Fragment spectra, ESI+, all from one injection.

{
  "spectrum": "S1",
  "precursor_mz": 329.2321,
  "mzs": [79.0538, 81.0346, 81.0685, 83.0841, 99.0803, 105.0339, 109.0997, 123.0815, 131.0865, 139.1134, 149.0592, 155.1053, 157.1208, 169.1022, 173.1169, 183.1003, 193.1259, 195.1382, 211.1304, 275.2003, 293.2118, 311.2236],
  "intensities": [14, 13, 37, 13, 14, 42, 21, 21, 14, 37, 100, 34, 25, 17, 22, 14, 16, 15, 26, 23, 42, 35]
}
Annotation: Composition C18H33O5+; not identified further. Elutes at 3.8 min.

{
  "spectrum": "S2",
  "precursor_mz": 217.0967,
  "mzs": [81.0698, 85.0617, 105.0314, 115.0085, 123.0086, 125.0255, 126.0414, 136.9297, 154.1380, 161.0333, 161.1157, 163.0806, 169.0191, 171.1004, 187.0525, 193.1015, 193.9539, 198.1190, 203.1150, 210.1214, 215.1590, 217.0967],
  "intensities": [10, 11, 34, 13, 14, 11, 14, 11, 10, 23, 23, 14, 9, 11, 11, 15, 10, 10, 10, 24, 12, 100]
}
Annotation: Tentative composition C12H13N2O2+. A better scan would help confirm this. Some main peaks are unassigned, so the spectrum may be mixed. Elutes at 3.9 min.

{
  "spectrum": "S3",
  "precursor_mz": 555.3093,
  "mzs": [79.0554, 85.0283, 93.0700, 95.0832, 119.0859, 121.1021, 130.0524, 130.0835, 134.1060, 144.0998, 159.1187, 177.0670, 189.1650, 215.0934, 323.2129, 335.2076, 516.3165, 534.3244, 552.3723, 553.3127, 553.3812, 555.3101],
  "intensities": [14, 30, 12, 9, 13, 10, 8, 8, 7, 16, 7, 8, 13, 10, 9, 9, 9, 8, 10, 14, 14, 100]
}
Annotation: Fragments with one fitting formula: 93.0700 C7H9+, 85.0283 C4H5O2+. Elutes at 3.9 min.

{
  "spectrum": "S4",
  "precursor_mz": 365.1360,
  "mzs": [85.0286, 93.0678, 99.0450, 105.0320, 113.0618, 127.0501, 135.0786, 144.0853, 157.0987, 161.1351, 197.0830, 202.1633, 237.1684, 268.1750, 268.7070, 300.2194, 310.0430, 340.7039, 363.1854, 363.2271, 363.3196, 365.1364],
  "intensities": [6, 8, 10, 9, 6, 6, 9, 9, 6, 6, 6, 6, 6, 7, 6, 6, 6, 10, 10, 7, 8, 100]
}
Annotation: Tentative composition C20H22NaO5+. A better scan would help confirm this. Elutes at 4.0 min.

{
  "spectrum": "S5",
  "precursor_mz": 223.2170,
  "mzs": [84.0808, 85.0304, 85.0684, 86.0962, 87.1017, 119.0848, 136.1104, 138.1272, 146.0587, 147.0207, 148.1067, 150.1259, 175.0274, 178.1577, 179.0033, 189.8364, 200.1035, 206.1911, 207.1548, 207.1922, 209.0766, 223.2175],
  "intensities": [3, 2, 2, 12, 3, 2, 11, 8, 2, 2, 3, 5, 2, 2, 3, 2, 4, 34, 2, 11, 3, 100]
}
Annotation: C14H27N2+; most likely C14H26N2 as [M+H]+. No structure assigned. Elutes at 3.5 min.

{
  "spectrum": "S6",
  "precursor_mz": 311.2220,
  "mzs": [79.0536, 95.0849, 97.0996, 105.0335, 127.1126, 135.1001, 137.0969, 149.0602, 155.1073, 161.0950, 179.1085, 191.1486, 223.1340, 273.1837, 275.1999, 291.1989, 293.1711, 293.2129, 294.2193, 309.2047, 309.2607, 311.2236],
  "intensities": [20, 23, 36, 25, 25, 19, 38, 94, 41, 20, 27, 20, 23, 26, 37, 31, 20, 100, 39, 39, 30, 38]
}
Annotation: Tentative composition C18H31O4+. Elutes at 3.8 min.

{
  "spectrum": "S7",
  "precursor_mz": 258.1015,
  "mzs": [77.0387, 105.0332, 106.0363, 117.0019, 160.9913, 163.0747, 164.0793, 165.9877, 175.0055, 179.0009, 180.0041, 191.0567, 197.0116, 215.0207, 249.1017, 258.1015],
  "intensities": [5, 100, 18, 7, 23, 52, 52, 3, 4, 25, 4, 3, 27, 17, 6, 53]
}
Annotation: Reads as calcium adduct ion (CaC10H20NO4+). Elutes at 3.6 min.

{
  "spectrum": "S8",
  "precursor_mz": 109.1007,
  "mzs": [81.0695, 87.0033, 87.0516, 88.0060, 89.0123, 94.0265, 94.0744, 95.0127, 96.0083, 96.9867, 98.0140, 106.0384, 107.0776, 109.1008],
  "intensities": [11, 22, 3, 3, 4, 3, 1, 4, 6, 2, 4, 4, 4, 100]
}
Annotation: Precursor loses C2H4 to 81.0695. Fragments with one fitting formula: 81.0695 C6H9+. Elutes at 3.8 min.

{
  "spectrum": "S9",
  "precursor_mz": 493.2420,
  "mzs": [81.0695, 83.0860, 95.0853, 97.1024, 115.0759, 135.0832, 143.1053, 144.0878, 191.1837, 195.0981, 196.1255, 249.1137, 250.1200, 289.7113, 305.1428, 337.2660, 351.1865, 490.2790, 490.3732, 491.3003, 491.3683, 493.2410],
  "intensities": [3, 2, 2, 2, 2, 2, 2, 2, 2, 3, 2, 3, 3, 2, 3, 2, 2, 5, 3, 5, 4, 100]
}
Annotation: Tentative composition C24H38NaO9+. Another ion of the same compound would help confirm this. Elutes at 4.0 min.

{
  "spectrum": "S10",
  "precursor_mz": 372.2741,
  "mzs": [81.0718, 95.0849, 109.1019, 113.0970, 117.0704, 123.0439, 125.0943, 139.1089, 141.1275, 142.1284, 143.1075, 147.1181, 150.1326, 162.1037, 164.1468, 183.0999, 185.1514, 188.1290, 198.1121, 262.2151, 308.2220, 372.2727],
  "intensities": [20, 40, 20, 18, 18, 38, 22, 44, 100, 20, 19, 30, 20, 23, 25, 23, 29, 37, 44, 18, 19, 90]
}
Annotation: Fragments with one fitting formula: 141.1275 C9H17O+, 123.0439 C7H7O2+, 95.0849 C7H11+. Elutes at 3.7 min.

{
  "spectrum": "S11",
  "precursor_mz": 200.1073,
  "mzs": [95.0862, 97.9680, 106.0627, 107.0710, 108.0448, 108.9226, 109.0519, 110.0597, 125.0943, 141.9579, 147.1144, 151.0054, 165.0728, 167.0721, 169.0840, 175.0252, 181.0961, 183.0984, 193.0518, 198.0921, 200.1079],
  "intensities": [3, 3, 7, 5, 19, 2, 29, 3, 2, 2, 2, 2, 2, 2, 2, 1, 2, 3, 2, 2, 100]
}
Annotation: C13H14NO+; most likely C13H13NO as [M+H]+. No structure assigned. A better scan would help confirm this. Elutes at 4.0 min.
Peaks:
  m/z 95.0862 C7H11+
  m/z 108.0448 C6H6NO+ loss of C7H8
  m/z 109.0519 C6H7NO+•
  m/z 110.0597 C6H8NO+ loss of C7H6
  m/z 200.1079 precursor

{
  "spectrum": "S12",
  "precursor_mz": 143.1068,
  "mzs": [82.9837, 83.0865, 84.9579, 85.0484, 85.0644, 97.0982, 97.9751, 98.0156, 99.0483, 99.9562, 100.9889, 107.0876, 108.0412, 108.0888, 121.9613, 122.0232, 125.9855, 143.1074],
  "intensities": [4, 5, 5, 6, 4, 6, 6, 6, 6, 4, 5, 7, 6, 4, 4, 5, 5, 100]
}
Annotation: Composition C8H15O2+; not identified further. A better scan would help confirm this. Elutes at 3.9 min.

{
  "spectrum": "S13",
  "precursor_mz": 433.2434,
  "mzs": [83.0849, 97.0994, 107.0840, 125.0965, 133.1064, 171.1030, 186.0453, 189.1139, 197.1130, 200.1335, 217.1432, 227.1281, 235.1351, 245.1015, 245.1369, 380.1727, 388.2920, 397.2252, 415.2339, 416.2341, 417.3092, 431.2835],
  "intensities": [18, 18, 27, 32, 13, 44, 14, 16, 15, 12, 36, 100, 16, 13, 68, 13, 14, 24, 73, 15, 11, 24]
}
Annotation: Tentative composition C21H37O9+. Elutes at 3.7 min.

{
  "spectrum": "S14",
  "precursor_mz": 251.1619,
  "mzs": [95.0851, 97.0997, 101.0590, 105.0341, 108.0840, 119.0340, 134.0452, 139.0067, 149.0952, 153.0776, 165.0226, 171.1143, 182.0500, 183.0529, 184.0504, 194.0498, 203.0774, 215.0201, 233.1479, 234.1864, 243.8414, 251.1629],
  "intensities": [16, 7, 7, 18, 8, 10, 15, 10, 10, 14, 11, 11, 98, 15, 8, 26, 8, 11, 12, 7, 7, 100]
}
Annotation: Fragments with one fitting formula: 119.0340 C4H7O4+, 95.0851 C7H11+. Elutes at 3.5 min.

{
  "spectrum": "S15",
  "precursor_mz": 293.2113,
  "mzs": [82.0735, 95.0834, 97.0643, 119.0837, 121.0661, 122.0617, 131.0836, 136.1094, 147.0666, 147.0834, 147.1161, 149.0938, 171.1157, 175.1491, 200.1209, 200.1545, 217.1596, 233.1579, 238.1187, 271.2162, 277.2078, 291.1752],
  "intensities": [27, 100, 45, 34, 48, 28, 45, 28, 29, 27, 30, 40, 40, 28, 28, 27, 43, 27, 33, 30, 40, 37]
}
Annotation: Fragments with one fitting formula: 147.1161 C11H15+, 97.0643 C6H9O+. Elutes at 3.8 min.

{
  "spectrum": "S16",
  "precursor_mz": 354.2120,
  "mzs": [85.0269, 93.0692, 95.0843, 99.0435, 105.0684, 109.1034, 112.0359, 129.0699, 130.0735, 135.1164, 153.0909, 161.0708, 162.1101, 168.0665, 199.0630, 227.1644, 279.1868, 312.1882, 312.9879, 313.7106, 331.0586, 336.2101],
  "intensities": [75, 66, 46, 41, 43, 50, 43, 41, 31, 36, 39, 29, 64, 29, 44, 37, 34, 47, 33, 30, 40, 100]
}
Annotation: Fragments with one fitting formula: 153.0909 C9H13O2+, 135.1164 C10H15+, 129.0699 C10H9+, 99.0435 C5H7O2+, 93.0692 C7H9+. Elutes at 4.0 min.

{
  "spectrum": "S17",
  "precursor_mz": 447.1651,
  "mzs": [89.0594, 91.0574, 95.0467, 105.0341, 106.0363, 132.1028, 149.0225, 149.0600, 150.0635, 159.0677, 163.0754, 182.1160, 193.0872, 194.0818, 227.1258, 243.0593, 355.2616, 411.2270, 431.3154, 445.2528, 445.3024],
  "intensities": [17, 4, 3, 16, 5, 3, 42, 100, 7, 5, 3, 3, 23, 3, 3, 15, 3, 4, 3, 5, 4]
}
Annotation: Tentative composition C23H27O9+. A better scan would help confirm this. Elutes at 3.9 min.
Structure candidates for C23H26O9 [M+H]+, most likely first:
  O=C(OCCOCCOCCOCCOC(=O)c1ccccc1C(=O)O)c1ccccc1 (in silico), p=0.10
  O=C(OCCOCCOC(=O)c1ccccc1C(=O)OCCOCCO)c1ccccc1 (in silico), p=0.05
  none of these, p=0.85
Peaks:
  m/z 89.0594 C4H9O2+
  m/z 105.0341 C7H5O+
  m/z 149.0225 C8H5O3+
  m/z 149.0600 C9H9O2+

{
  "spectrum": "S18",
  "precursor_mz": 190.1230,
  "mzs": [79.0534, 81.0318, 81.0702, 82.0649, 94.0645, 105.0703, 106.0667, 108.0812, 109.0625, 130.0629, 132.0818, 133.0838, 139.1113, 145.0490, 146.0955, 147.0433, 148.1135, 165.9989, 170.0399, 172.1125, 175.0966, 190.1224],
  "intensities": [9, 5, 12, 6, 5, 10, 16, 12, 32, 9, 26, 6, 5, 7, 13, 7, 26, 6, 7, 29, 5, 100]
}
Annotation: Composition C12H16NO+; not identified further. A better scan would help confirm this. Elutes at 3.8 min.

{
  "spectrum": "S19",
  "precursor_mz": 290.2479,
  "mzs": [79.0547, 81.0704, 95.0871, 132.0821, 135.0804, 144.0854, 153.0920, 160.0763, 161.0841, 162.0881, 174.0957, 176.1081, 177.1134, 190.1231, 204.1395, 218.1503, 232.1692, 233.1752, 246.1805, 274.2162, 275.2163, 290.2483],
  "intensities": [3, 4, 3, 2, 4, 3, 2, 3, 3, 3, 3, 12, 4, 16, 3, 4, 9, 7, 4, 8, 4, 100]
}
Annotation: Tentative composition C19H32NO+. Elutes at 4.0 min.

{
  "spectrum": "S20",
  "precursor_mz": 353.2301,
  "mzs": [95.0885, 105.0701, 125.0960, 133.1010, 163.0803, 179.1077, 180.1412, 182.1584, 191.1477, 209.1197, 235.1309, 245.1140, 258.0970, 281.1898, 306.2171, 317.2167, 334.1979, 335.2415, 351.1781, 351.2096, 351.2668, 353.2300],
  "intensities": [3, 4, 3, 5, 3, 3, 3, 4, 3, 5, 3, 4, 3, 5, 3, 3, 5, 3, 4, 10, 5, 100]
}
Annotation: Tentative composition C18H34NaO5+. This spectrum alone may not be enough to confirm it. Elutes at 3.5 min.

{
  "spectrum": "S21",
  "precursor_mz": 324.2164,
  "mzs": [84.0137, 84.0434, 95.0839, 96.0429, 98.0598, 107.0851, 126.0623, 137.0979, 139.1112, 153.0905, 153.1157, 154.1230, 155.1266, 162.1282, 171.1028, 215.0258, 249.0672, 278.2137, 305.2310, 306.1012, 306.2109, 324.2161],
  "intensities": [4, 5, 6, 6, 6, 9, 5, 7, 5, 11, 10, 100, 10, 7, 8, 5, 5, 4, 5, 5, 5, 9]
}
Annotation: Tentative composition C18H30NO4+. A better scan would help confirm this. Elutes at 3.8 min.
Peaks:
  m/z 84.0434 C4H6NO+
  m/z 98.0598 C5H8NO+
  m/z 107.0851 C8H11+
  m/z 139.1112 C9H15O+
  m/z 153.0905 C9H13O2+
  m/z 154.1230 C9H16NO+
  m/z 162.1282 C11H16N+
  m/z 324.2161 precursor

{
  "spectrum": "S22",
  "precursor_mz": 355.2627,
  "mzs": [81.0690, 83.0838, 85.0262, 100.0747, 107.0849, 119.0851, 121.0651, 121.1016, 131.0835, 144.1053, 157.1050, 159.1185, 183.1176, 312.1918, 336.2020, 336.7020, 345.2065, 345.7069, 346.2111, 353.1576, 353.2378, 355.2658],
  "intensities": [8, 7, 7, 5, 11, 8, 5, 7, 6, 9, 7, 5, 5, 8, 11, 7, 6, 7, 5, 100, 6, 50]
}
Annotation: Fragments with one fitting formula: 121.0651 C8H9O+, 119.0851 C9H11+, 107.0849 C8H11+. Elutes at 4.0 min.

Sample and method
Organism: Homo sapiens
Acquired on: maXis
Sample metadata: extract: 90% EtOH; treatment: antibiotic use within <6 months; material: stool; clinical group: vaginal birth
Study: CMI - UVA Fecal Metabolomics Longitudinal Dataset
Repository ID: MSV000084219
